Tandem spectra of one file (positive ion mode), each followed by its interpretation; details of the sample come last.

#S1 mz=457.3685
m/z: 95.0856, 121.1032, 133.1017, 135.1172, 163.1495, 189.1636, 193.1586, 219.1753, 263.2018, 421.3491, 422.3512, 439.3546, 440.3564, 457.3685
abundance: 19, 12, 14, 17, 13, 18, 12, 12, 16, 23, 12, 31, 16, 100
ion: C7H11+, -, C10H13+, C10H15+, C12H19+, C14H21+, C13H21O+, C15H23O+, C17H27O2+, C30H45O+, -, -, -, C30H49O3+ precursor
Assignment: C30H49O3+; most likely C30H48O3 as [M+H]+. No structure assigned. Likely class: Prenol lipids. tR 344 s.
Candidates for C30H48O3 [M+H]+, with the chance of each: CC1C(=O)CCC2C1(C)CCC1C2(C)CCC2(C)C3CC(C)(CO)CCC3(C=O)CCC12C 4%; CC1(C)CCC23CCC4(C)C(CCC5C6(C)CC(=O)C(O)C(C)(C)C6CCC54C)C2C1OC3 3%; CC1C(=O)CCC2C1(C)CCC1C2(C)CCC2(C)C3CC4(C)CCC3(CCC12C)C(O)OC4 3%; not listed 90%

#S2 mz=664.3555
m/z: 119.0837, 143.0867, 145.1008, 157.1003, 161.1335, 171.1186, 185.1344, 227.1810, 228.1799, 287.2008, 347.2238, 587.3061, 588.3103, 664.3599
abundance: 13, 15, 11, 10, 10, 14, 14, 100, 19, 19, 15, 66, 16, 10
ion: -, C11H11+, C11H13+, -, C12H17+, -, -, C17H23+, -, C19H27O2+, C21H31O4+, C29H47O12+, -, C31H54NO14+ precursor
Assignment: Best ion formula, uncertain: C31H54NO14+. Another ion of the same compound would help confirm this. tR 344 s.

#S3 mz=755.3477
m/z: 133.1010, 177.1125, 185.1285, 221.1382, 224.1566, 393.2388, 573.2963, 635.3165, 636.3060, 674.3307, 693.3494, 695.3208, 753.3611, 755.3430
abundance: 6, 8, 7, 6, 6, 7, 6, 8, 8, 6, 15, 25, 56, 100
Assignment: Best ion formula, uncertain: C35H56NaO16+. Another ion of the same compound would help confirm this. tR 344 s.

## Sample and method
Organism: Homo sapiens
Instrument: maXis impact HD
Study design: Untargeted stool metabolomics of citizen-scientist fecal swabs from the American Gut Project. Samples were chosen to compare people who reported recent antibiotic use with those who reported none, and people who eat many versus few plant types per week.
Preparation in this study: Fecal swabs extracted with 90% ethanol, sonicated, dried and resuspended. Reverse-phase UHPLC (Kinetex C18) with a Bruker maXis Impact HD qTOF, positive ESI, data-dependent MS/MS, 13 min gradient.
Material: stool (fecal swab)
Method: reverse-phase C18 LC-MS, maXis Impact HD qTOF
Extract: 90% ethanol-water
Project: American Gut Phase 1 - Metabolomics
